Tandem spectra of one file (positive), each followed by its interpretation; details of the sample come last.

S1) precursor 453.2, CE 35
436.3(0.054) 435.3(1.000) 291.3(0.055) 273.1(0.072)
Best ion formula, uncertain: C21H34NaO9+. The call may need more than this one scan. tR 39.6 min.

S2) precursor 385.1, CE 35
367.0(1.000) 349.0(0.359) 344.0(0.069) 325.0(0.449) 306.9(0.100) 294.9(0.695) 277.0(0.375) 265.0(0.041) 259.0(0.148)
Best ion formula, uncertain: C20H17O8+. The call may need more than this one scan. tR 40.1 min.

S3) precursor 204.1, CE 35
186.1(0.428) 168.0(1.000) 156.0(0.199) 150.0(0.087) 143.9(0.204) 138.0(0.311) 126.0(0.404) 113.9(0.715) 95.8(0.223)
Best ion formula, uncertain: C8H14NO5+. The call may need more than this one scan. tR 41.0 min.

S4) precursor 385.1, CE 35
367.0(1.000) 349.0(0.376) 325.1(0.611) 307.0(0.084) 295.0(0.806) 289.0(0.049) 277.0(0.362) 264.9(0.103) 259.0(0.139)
Best ion formula, uncertain: C20H17O8+. The call may need more than this one scan. tR 47.4 min.

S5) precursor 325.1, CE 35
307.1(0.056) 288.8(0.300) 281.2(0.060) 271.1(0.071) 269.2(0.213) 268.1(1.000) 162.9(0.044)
Best ion formula, uncertain: C12H21O10+. The call may need more than this one scan. tR 37.0 min.

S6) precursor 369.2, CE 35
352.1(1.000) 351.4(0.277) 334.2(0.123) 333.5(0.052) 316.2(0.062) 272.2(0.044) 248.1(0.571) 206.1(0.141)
Best ion formula, uncertain: C17H25N2O7+. The call may need more than this one scan. tR 45.0 min.

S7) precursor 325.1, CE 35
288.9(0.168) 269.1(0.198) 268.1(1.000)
Best ion formula, uncertain: C12H21O10+. The call may need more than this one scan. tR 40.2 min.

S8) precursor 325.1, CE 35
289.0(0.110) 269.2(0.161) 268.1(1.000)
Best ion formula, uncertain: C12H21O10+. The call may need more than this one scan. tR 40.7 min.

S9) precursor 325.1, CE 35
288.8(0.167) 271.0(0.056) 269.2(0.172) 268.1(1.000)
Best ion formula, uncertain: C12H21O10+. The call may need more than this one scan. tR 38.1 min.

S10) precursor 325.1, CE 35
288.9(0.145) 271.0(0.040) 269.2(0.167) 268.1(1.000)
Best ion formula, uncertain: C12H21O10+. The call may need more than this one scan. tR 41.6 min.

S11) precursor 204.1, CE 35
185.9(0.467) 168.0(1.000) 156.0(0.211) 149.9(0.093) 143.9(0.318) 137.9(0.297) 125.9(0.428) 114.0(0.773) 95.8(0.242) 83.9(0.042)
Best ion formula, uncertain: C8H14NO5+. The call may need more than this one scan. tR 44.8 min.

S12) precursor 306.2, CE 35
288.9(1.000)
Best ion formula, uncertain: C14H28NO6+. The call may need more than this one scan. tR 47.5 min.

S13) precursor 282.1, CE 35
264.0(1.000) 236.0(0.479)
Best ion formula, uncertain: C13H16NO6+. The call may need more than this one scan. tR 44.0 min.

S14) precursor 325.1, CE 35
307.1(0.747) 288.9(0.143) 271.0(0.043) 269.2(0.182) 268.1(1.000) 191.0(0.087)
Best ion formula, uncertain: C12H21O10+. The call may need more than this one scan. tR 39.2 min.

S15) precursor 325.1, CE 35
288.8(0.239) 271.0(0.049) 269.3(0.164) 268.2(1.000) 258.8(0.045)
Best ion formula, uncertain: C12H21O10+. The call may need more than this one scan. tR 38.7 min.

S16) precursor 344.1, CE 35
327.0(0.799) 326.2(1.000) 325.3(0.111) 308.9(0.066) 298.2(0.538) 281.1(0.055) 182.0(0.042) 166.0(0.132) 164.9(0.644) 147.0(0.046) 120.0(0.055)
Best ion formula, uncertain: C15H22NO8+. The call may need more than this one scan. tR 37.9 min.

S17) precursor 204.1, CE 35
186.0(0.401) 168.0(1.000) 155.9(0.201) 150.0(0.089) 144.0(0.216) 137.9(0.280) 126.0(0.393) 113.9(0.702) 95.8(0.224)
Best ion formula, uncertain: C8H14NO5+. The call may need more than this one scan. tR 37.7 min.

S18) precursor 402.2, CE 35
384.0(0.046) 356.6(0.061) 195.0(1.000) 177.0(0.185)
Best ion formula, uncertain: C18H28NO9+. The call may need more than this one scan. tR 39.1 min.

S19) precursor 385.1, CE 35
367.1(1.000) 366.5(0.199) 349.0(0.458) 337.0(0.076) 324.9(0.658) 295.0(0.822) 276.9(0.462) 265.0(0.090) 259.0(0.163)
Best ion formula, uncertain: C20H17O8+. The call may need more than this one scan. tR 49.6 min.

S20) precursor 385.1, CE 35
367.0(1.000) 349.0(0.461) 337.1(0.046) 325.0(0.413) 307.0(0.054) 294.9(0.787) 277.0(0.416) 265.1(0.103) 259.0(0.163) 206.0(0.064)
Best ion formula, uncertain: C20H17O8+. The call may need more than this one scan. tR 46.3 min.

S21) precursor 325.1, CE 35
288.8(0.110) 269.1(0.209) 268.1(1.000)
Best ion formula, uncertain: C12H21O10+. The call may need more than this one scan. tR 44.1 min.

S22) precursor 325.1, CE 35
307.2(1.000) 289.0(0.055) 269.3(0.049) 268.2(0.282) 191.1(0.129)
Best ion formula, uncertain: C15H21N2O6+. The call may need more than this one scan. tR 39.0 min.

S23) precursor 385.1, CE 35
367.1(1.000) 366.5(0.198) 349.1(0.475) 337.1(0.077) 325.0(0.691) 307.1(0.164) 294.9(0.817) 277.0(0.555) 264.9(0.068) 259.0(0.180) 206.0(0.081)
Best ion formula, uncertain: C20H17O8+. The call may need more than this one scan. tR 46.6 min.

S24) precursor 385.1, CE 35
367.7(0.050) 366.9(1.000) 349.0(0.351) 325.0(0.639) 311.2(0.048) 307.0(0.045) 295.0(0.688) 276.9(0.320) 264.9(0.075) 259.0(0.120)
Best ion formula, uncertain: C20H17O8+. The call may need more than this one scan. tR 51.3 min.

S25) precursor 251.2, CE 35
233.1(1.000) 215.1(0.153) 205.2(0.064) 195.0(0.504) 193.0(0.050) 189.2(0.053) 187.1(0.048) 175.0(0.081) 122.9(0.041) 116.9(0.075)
Best ion formula, uncertain: C15H23O3+. The call may need more than this one scan. tR 44.7 min.

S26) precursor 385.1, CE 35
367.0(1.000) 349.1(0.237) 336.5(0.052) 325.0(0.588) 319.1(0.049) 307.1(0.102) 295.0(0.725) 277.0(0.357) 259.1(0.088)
Best ion formula, uncertain: C20H17O8+. The call may need more than this one scan. tR 49.2 min.

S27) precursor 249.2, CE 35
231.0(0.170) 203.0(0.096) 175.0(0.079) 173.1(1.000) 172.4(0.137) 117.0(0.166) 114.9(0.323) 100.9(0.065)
Best ion formula, uncertain: C13H29O4+. The call may need more than this one scan. tR 39.4 min.

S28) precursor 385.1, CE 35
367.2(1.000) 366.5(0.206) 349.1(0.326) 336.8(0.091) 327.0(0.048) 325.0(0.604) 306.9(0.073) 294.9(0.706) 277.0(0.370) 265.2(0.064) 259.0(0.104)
Best ion formula, uncertain: C20H17O8+. The call may need more than this one scan. tR 50.8 min.

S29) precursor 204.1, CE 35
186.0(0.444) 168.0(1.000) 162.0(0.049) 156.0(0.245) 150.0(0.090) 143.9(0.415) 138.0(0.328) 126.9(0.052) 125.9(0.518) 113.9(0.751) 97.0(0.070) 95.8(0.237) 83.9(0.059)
Best ion formula, uncertain: C8H14NO5+. The call may need more than this one scan. tR 49.9 min.

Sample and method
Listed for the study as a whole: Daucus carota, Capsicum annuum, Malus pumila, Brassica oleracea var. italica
Mass spectrometer: LTQ-FT (Thermo Fisher Scientific)
Run details: tissue: flesh of fruit; isolate: KDRI2022_SE62_KP007; organism: Vitis sp.
Study: LC-MS analysis of 15 vegetables and fruits
Repository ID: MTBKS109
